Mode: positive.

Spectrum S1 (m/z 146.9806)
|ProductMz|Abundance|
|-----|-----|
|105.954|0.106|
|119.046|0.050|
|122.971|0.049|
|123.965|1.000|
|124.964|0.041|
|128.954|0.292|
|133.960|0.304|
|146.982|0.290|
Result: Likely inorganic or metal-containing ion. RT = 14.3 min

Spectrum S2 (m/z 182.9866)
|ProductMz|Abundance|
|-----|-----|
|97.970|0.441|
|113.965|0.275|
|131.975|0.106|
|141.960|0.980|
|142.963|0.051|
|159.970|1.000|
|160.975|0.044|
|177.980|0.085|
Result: Likely inorganic or metal-containing ion. RT = 14.3 min

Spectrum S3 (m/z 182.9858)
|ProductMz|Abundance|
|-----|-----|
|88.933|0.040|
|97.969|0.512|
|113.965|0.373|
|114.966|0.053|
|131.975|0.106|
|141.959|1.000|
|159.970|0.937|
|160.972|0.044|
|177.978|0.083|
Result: Likely inorganic or metal-containing ion. RT = 14.3 min

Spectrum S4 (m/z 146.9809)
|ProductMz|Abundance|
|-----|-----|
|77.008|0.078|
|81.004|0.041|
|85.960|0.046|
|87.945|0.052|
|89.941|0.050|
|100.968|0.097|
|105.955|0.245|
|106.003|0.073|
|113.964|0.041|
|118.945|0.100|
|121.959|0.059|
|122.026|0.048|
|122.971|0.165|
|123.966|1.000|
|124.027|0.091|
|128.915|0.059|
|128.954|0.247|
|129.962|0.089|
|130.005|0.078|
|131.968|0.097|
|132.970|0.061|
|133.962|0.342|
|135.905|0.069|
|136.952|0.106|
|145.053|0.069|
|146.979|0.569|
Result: Likely inorganic or metal-containing ion. RT = 14.3 min

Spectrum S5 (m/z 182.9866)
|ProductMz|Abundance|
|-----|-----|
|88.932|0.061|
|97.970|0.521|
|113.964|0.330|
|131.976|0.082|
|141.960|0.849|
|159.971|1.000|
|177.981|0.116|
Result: Likely inorganic or metal-containing ion. RT = 14.3 min

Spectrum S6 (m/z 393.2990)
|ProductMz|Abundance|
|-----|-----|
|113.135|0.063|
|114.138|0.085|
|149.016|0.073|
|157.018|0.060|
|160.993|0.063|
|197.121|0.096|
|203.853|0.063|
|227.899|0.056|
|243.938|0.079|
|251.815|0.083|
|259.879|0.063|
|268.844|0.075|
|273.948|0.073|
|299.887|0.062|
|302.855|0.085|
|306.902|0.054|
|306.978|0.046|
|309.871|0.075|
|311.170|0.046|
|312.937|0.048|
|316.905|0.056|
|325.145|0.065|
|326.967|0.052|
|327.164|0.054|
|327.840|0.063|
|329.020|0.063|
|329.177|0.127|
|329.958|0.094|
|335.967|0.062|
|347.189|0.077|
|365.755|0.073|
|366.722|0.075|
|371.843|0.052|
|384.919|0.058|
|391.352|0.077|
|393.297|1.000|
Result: Best ion formula, uncertain: C22H42NaO4+. This ion alone may not settle the call. RT = 14.3 min

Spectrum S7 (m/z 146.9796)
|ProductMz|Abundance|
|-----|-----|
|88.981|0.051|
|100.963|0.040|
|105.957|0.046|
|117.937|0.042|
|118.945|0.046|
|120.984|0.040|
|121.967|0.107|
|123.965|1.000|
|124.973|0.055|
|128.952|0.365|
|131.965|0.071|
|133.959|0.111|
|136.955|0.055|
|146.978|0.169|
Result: Likely inorganic or metal-containing ion. RT = 14.4 min

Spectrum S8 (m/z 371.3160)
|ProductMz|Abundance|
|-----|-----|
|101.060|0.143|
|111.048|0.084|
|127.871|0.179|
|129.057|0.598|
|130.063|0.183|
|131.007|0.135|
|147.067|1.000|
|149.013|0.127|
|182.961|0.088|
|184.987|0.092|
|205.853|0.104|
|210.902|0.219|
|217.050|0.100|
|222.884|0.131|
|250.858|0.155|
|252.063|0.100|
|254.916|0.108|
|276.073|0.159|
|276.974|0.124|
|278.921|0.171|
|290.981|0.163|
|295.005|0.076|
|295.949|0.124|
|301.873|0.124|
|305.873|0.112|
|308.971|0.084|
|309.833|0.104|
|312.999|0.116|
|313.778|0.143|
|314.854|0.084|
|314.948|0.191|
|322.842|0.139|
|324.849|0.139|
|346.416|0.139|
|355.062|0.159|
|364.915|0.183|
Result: Best ion formula, uncertain: C22H43O4+. Much of the strong signal is not assigned to this ion. RT = 14.4 min

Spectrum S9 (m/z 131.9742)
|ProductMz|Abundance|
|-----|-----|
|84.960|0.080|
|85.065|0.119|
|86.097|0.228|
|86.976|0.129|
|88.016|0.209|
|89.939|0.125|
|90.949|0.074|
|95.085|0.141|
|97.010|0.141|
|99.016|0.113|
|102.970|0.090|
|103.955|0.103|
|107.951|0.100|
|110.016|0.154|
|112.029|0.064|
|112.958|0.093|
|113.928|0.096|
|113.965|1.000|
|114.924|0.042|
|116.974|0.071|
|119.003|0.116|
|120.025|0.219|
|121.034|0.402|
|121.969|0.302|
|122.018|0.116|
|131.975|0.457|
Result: Likely inorganic or metal-containing ion. A better scan would help confirm this. RT = 14.4 min

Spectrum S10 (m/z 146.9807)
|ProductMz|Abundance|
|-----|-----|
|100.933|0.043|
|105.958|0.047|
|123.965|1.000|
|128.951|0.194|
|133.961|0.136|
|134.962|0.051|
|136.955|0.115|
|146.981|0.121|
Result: Likely inorganic or metal-containing ion. RT = 14.4 min

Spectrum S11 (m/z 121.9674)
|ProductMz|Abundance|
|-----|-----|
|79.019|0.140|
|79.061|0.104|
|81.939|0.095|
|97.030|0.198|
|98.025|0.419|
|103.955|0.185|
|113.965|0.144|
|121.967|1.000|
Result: Likely inorganic or metal-containing ion. A better scan would help confirm this. RT = 14.4 min

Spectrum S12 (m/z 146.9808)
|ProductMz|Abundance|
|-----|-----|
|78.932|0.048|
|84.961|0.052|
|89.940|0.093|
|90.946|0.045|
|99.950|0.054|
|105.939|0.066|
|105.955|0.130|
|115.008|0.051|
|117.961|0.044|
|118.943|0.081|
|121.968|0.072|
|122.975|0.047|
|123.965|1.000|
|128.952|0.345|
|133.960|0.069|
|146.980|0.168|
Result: Likely inorganic or metal-containing ion. RT = 14.4 min

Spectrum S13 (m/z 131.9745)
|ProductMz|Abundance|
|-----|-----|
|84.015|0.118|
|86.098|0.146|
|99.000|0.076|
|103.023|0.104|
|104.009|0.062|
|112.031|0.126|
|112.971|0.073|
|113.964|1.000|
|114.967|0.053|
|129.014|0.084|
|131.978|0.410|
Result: Likely inorganic or metal-containing ion. RT = 14.4 min

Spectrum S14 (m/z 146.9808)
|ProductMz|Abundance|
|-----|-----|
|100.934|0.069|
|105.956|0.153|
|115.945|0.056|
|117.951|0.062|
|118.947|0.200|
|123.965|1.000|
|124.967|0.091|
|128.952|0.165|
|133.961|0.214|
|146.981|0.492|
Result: Likely inorganic or metal-containing ion. RT = 14.4 min

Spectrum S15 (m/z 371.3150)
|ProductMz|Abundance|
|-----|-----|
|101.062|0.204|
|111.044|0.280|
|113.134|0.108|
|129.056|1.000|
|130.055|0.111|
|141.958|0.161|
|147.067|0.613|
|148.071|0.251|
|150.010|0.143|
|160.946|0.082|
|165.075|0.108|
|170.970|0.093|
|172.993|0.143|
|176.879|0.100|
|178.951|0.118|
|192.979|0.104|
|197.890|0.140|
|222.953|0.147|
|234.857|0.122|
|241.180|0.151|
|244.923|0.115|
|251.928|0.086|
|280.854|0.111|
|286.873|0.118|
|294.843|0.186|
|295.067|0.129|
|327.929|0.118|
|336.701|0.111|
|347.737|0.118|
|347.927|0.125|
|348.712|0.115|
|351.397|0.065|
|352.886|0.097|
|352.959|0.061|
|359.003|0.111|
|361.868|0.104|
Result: The ion is C22H43O4+. Much of the strong signal is not assigned to this ion. RT = 14.4 min

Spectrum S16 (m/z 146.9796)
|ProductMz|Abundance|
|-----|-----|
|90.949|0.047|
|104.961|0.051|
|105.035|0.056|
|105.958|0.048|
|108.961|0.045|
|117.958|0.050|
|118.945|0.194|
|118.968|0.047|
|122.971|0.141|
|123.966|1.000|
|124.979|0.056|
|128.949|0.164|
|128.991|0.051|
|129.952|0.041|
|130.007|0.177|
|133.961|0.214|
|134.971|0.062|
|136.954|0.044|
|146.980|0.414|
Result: Likely inorganic or metal-containing ion. RT = 14.4 min

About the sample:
Organism: Mus musculus
Mass spectrometer: maXis 4G
Material: portal vein blood plasma
Extract: methanol
Setting: specific-pathogen-free
Dose: 10x dilution
Title: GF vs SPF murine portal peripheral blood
